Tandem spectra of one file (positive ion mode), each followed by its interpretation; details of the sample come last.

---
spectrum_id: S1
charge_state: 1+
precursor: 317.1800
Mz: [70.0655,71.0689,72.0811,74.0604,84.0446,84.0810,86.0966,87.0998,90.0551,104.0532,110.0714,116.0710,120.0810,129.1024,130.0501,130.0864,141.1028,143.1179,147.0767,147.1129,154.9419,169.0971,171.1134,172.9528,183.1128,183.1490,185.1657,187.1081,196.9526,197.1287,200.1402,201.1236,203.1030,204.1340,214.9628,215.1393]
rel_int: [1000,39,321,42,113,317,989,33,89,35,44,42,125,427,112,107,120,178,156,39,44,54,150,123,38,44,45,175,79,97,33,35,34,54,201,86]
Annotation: Low-mass fragments fit 129.1024 C6H13N2O+, 86.0966 C5H12N+, 84.0810 C5H10N+, 72.0811 C4H10N+, 70.0655 C4H8N+. RT = 28 s

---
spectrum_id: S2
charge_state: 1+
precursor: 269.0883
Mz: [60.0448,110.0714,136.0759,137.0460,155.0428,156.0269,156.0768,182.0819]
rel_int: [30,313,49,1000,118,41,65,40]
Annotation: Losses from the precursor: C5H8O4 to 137.0460. Fragments: 156.0768 C6H10N3O2+, 137.0460 C5H5N4O+, 136.0759 C8H10NO+, 110.0714 C5H8N3+. Likely Inosine, O=c1nc[nH]c2c1ncn2C1OC(CO)C(O)C1O (C10H12N4O5, [M+H]+). Likely class: Purine nucleosides. RT = 34 s.
Candidates for C10H12N4O5 [M+H]+, with the chance of each: Inosine, O=c1nc[nH]c2c1ncn2C1OC(CO)C(O)C1O 77%; Allopurinol riboside, OCC1OC(n2ncc3c(O)ncnc32)C(O)C1O 4%; something else 19%

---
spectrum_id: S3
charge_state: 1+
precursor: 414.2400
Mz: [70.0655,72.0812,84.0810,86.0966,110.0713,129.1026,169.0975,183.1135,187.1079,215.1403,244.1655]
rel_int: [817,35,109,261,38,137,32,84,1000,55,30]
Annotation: Low-mass fragments fit 129.1026 C6H13N2O+, 86.0966 C5H12N+, 84.0810 C5H10N+, 70.0655 C4H8N+. Formula candidates: C23H32N3O4+, score 0.11. RT = 31 s

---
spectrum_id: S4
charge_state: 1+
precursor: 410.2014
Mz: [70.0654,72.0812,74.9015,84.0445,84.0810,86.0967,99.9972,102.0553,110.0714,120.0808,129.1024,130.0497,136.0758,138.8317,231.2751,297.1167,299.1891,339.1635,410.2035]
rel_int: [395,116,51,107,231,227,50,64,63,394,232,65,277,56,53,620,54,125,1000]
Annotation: C16H29N5NaO6+; most likely C16H29N5O6 as [M+Na]+. No structure assigned. A better scan would help confirm this. RT = 34 s

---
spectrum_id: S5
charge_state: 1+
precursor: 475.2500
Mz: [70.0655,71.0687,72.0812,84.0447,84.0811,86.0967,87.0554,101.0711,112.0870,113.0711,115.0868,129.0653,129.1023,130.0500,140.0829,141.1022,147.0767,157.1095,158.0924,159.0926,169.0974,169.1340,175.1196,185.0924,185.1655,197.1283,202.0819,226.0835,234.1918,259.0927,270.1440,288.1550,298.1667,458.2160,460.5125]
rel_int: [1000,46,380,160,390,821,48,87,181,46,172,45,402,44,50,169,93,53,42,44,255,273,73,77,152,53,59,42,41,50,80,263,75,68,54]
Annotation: C19H35N6O8+; most likely C19H34N6O8 as [M+H]+. No structure assigned. A better scan would help confirm this. RT = 27 s

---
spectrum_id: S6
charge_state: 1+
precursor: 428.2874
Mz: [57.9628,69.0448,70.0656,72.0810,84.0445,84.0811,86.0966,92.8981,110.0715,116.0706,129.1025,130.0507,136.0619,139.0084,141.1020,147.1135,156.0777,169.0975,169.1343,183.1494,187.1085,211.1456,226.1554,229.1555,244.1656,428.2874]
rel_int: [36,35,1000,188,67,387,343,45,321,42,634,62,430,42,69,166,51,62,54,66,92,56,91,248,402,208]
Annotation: C20H38N5O5+; most likely C20H37N5O5 as [M+H]+. No structure assigned. A better scan would help confirm this. RT = 28 s

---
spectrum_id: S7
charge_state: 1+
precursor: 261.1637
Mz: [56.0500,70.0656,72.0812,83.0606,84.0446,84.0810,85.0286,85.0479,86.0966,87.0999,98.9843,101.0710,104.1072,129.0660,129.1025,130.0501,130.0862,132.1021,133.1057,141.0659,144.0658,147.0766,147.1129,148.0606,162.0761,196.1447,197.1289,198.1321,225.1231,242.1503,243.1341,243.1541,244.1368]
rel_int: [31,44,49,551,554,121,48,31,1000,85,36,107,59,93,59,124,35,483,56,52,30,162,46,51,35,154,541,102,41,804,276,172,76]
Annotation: C11H22N3O4+; most likely C11H21N3O4 as [M+H]+. No structure assigned. What was isolated is the M+1 isotope of that ion. RT = 29 s

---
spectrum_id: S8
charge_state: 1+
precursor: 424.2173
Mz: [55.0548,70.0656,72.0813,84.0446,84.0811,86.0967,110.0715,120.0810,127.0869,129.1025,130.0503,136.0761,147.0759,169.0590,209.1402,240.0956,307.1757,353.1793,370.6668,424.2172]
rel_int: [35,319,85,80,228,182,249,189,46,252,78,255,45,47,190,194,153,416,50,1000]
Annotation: C17H31N5NaO6+; most likely C17H31N5O6 as [M+Na]+. No structure assigned. Likely class: Polypeptides. A better scan would help confirm this. RT = 34 s.
Candidates for C17H31N5O6 [M+Na]+, with the chance of each: CCC(C)C(NC(=O)C(C)NC(=O)C(N)CCC(N)=O)C(=O)NC(C)C(=O)O (in silico) 12%; CC(C)CC(NC(=O)C(C)NC(=O)C(N)CCC(N)=O)C(=O)NC(C)C(=O)O (in silico) 4%; something else 84%

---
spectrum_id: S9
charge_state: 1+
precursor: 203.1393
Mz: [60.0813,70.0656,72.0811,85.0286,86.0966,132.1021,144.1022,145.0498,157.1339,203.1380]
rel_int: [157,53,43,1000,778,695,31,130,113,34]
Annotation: Losses from the precursor: CH2O2 to 157.1339. Main product ions: 86.0966 C5H12N+, 85.0286 C4H5O2+. Tentatively Ala-Leu, CC(C)CC(NC(=O)C(C)N)C(=O)O or a related isomer (C9H18N2O3, [M+H]+). Likely class: Carboxylic acids and derivatives. RT = 30 s.
Candidates for C9H18N2O3 [M+H]+, with the chance of each: Ala-Leu, CC(C)CC(NC(=O)C(C)N)C(=O)O 63%; Ala-Ile, CCC(C)C(NC(=O)C(C)N)C(=O)O 5%; something else 32%

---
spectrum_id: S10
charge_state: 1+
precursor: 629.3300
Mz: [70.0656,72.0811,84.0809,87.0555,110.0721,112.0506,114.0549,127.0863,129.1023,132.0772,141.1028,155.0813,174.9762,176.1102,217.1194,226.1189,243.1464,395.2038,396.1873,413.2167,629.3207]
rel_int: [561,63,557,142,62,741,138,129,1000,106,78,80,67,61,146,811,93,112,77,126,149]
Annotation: Low-mass fragments fit 129.1023 C6H13N2O+, 112.0506 C4H6N3O+, 87.0555 C3H7N2O+, 84.0809 C5H10N+, 70.0656 C4H8N+. Formula candidates: C31H45N6O8+, score 0.09. RT = 29 s

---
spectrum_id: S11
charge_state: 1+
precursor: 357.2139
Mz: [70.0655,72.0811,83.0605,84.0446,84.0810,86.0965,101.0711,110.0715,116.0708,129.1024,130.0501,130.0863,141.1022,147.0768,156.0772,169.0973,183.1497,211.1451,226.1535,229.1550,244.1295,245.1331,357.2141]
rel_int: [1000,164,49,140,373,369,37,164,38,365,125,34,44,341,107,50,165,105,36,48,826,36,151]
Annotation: Peaks explained: 244.1295 C10H18N3O4+, 86.0965 C5H12N+, 84.0810 C5H10N+, 70.0655 C4H8N+. Tentatively Ile-Pro-Gln, CCC(C)C(N)C(=O)N1CCCC1C(=O)NC(CCC(N)=O)C(=O)O or a related isomer (C16H28N4O5, [M+H]+). RT = 32 s.
Candidates for C16H28N4O5 [M+H]+, with the chance of each: Leu-Pro-Gln, CC(C)CC(N)C(=O)N1CCCC1C(=O)NC(CCC(N)=O)C(=O)O 24%; Ile-Pro-Gln, CCC(C)C(N)C(=O)N1CCCC1C(=O)NC(CCC(N)=O)C(=O)O 15%; something else 61%

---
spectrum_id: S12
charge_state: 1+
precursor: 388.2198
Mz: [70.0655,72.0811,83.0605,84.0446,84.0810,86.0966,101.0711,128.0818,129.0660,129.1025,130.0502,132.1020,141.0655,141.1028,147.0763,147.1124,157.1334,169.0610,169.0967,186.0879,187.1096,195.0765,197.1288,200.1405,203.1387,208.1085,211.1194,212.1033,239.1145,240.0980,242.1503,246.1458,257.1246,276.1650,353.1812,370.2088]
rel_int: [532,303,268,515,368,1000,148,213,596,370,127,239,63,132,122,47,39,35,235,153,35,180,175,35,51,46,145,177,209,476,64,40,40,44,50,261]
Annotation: Losses from the precursor: H2O to 370.2088. Fragment formulas: 129.0660 C5H9N2O2+, 86.0966 C5H12N+, 84.0446 C4H6NO+, 70.0655 C4H8N+. Tentative composition C16H30N5O6+. RT = 34 s

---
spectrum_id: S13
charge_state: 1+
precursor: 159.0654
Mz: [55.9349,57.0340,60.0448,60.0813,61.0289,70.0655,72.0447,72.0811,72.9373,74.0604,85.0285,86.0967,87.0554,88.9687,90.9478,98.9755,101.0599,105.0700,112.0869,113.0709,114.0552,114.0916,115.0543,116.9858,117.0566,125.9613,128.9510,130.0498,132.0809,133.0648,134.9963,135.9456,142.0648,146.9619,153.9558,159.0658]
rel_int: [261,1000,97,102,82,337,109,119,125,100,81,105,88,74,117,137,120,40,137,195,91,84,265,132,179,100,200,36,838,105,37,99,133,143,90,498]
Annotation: Low-mass fragments fit 114.0552 C5H8NO2+, 113.0709 C5H9N2O+, 101.0599 C5H9O2+, 87.0554 C3H7N2O+, 57.0340 C3H5O+. RT = 29 s

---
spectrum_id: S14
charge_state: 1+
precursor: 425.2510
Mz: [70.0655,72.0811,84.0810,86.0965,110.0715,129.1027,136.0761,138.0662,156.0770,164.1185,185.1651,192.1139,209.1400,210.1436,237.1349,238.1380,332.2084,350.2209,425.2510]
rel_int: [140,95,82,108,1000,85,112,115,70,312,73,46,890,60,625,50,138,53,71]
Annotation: Main product ions: 237.1349 C11H17N4O2+, 209.1400 C10H17N4O+, 110.0715 C5H8N3+. C19H33N6O5+; most likely C19H32N6O5 as [M+H]+. No structure assigned. Likely class: Polypeptides. RT = 27 s.
Candidates for C19H32N6O5 [M+H]+, with the chance of each: CCC(C)C(NC(=O)C(NC(=O)C(N)Cc1cnc[nH]1)C(C)C)C(=O)NCC(=O)O (in silico) 12%; CC(C)CC(NC(=O)C(NC(=O)C(N)Cc1cnc[nH]1)C(C)C)C(=O)NCC(=O)O (in silico) 7%; something else 81%

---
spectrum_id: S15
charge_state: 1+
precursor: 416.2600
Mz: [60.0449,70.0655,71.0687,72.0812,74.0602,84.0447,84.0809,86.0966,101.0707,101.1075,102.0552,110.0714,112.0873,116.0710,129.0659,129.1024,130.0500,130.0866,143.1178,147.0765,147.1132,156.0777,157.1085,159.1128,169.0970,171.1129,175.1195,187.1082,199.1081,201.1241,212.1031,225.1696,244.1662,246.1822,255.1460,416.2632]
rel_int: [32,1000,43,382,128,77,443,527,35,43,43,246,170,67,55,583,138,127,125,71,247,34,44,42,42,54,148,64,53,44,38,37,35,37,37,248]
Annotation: Fragments: 129.1024 C6H13N2O+, 86.0966 C5H12N+, 70.0655 C4H8N+. Tentatively Ile-Gln-Arg, CCC(C)C(N)C(=O)NC(CCC(N)=O)C(=O)NC(CCCN=C(N)N)C(=O)O or a related isomer (C17H33N7O5, [M+H]+). RT = 28 s

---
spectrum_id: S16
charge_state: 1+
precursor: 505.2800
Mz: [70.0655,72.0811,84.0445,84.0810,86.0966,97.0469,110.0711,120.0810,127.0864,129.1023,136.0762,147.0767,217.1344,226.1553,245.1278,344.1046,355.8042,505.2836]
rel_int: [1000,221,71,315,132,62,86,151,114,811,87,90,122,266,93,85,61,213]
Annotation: Assigned ions: 226.1553 C11H20N3O2+, 129.1023 C6H13N2O+, 120.0810 C8H10N+, 84.0810 C5H10N+, 72.0811 C4H10N+, 70.0655 C4H8N+. C24H37N6O6+; most likely C24H36N6O6 as [M+H]+. No structure assigned. Likely class: Polypeptides. RT = 33 s.
Candidates for C24H36N6O6 [M+H]+, with the chance of each: NCCCCC(NC(=O)C1CCCN1C(=O)CNC(=O)C(N)Cc1ccccc1)C(=O)NCC(=O)O (in silico) 16%; something else 84%

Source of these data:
Organism: Mus musculus
Mass spectrometer: Q Exactive
Material: stomach
Extract: methanol-water (1:1)
Method: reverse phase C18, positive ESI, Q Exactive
Title: ABX 3D Mouse Plates 1-16
MassIVE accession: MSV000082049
